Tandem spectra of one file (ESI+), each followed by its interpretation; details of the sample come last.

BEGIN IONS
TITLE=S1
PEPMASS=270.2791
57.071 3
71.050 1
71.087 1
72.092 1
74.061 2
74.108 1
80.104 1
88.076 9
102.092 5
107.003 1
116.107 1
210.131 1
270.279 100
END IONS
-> [M+H]+ of C17H35NO; a weak lead is Heptadecanamide, CCCCCCCCCCCCCCCCC(N)=O or something close to it. Class: Fatty Acyls.
Ranked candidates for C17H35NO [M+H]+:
  Heptadecanamide, CCCCCCCCCCCCCCCCC(N)=O 57%
  something else 43%
Assigned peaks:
  m/z 270.279 C17H36NO+ (precursor)
  m/z 116.107 C6H14NO+ (C11H22 lost)
  m/z 102.092 C5H12NO+ (C12H24 lost)
  m/z 88.076 C4H10NO+ (C13H26 lost)
  m/z 74.061 C3H8NO+ (C14H28 lost)
  m/z 71.087 C5H11+ (C12H25NO lost)
  m/z 71.050 C4H7O+ (C13H29N lost)
  m/z 57.071 C4H9+

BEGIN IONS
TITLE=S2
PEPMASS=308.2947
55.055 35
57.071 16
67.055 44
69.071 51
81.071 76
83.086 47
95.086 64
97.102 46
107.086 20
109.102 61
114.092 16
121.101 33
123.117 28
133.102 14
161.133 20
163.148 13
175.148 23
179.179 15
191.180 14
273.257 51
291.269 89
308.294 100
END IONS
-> A weak lead: FA 20:2 amide, C20H37NO, [M+H]+.
Assigned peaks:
  m/z 308.294 C20H38NO+ (precursor)
  m/z 291.269 C20H35O+ (NH3 lost)
  m/z 191.180 C14H23+ (C6H15NO lost)
  m/z 179.179 C13H23+ (C7H15NO lost)
  m/z 163.148 C12H19+ (C8H19NO lost)
  m/z 161.133 C12H17+ (C8H21NO lost)
  m/z 133.102 C10H13+ (C10H25NO lost)
  m/z 123.117 C9H15+ (C11H23NO lost)
  m/z 121.101 C9H13+ (C11H25NO lost)
  m/z 114.092 C6H12NO+ (C14H26 lost)
  m/z 109.102 C8H13+ (C12H25NO lost)
  m/z 107.086 C8H11+
  m/z 97.102 C7H13+
  m/z 95.086 C7H11+
  m/z 83.086 C6H11+
  m/z 81.071 C6H9+
  m/z 69.071 C5H9+
  m/z 67.055 C5H7+
  m/z 57.071 C4H9+
  m/z 55.055 C4H7+

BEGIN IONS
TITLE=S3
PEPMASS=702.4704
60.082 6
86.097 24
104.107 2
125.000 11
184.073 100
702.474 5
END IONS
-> Best ion formula, uncertain: C37H69NO9P+.
Assigned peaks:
  m/z 702.474 C37H69NO9P+ (precursor)
  m/z 184.073 C5H15NO4P+
  m/z 125.000 C2H6O4P+
  m/z 86.097 C5H12N+
  m/z 60.082 C3H10N+

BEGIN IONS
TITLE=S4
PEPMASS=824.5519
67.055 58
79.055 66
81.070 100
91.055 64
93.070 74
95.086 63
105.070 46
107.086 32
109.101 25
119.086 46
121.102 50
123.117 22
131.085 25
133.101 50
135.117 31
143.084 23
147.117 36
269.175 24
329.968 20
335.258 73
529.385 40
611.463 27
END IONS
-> Low-mass fragments fit 147.117 C11H15+, 135.117 C10H15+, 133.101 C10H13+, 131.085 C10H11+, 123.117 C9H15+, 121.102 C9H13+, 119.086 C9H11+, 109.101 C8H13+, 107.086 C8H11+, 105.070 C8H9+, 95.086 C7H11+, 93.070 C7H9+, 91.055 C7H7+, 81.070 C6H9+, 79.055 C6H7+. No confident formula. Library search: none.

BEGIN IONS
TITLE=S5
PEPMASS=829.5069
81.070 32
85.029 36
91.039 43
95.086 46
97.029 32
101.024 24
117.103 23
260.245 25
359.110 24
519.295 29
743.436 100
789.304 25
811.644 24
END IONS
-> Low-mass fragments fit 101.024 C4H5O3+, 97.029 C5H5O2+, 95.086 C7H11+, 91.039 C3H7O3+, 85.029 C4H5O2+, 81.070 C6H9+. No confident formula. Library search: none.

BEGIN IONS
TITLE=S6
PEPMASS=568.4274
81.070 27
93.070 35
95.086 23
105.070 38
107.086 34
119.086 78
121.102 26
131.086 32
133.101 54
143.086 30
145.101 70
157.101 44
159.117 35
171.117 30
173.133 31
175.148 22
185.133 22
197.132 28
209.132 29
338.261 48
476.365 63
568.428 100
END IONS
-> Low-mass fragments fit 173.133 C13H17+, 171.117 C13H15+, 159.117 C12H15+, 157.101 C12H13+, 145.101 C11H13+, 143.086 C11H11+, 133.101 C10H13+, 131.086 C10H11+, 121.102 C9H13+, 119.086 C9H11+, 107.086 C8H11+, 105.070 C8H9+, 95.086 C7H11+, 93.070 C7H9+, 81.070 C6H9+. No confident formula. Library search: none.

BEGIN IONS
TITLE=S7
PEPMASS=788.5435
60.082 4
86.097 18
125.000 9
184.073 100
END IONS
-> Probably PS 36:2, C42H78NO10P, as [M+H]+.
Assigned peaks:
  m/z 184.073 C5H15NO4P+
  m/z 125.000 C2H6O4P+
  m/z 86.097 C5H12N+

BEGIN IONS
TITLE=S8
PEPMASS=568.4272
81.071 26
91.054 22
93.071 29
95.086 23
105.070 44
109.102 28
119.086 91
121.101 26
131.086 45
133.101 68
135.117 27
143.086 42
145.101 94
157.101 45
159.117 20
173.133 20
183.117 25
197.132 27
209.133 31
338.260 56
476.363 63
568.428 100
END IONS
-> Low-mass fragments fit 173.133 C13H17+, 159.117 C12H15+, 145.101 C11H13+, 143.086 C11H11+, 133.101 C10H13+, 131.086 C10H11+, 121.101 C9H13+, 119.086 C9H11+, 109.102 C8H13+, 105.070 C8H9+, 95.086 C7H11+, 93.071 C7H9+, 91.054 C7H7+. No confident formula. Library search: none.

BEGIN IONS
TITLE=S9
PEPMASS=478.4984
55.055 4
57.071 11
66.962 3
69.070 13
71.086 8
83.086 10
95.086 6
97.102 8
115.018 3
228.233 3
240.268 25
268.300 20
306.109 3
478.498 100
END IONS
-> The ion is C32H64NO+.
Assigned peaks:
  m/z 478.498 C32H64NO+ (precursor)
  m/z 268.300 C18H38N+
  m/z 228.233 C14H30NO+
  m/z 97.102 C7H13+
  m/z 95.086 C7H11+
  m/z 83.086 C6H11+
  m/z 71.086 C5H11+
  m/z 69.070 C5H9+
  m/z 57.071 C4H9+
  m/z 55.055 C4H7+

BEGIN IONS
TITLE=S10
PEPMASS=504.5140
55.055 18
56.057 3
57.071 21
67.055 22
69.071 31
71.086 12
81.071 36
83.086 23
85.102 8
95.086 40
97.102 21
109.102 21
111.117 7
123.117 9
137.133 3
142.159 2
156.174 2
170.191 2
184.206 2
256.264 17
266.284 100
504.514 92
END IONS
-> [M+H]+ of C34H65NO; a weak lead is N-[(9Z,12Z)-octadeca-9,12-dienyl]hexadecanamide, CCCCCC=CCC=CCCCCCCCCNC(=O)CCCCCCCCCCCCCCC or something close to it.
Ranked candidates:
  N-[(9Z,12Z)-octadeca-9,12-dienyl]hexadecanamide, CCCCCC=CCC=CCCCCCCCCNC(=O)CCCCCCCCCCCCCCC as [M+H]+ 54%
  N-[(Z)-18-hydroxyoctadec-9-enyl]hexadecanamide, CCCCCCCCCCCCCCCC(=O)NCCCCCCCCC=CCCCCCCCCO as [M+H-H2O]+ 5%
  N-[(E,2S,3R)-3-hydroxyoctadec-4-en-2-yl]hexadecanamide, CCCCCCCCCCCCCC=CC(O)C(C)NC(=O)CCCCCCCCCCCCCCC as [M+H-H2O]+ 4%
  something else 37%
Assigned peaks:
  m/z 504.514 C34H66NO+ (precursor)
  m/z 266.284 C18H36N+
  m/z 256.264 C16H34NO+
  m/z 123.117 C9H15+
  m/z 111.117 C8H15+
  m/z 109.102 C8H13+
  m/z 97.102 C7H13+
  m/z 95.086 C7H11+
  m/z 85.102 C6H13+
  m/z 83.086 C6H11+
  m/z 81.071 C6H9+
  m/z 71.086 C5H11+
  m/z 69.071 C5H9+
  m/z 67.055 C5H7+
  m/z 57.071 C4H9+
  m/z 55.055 C4H7+
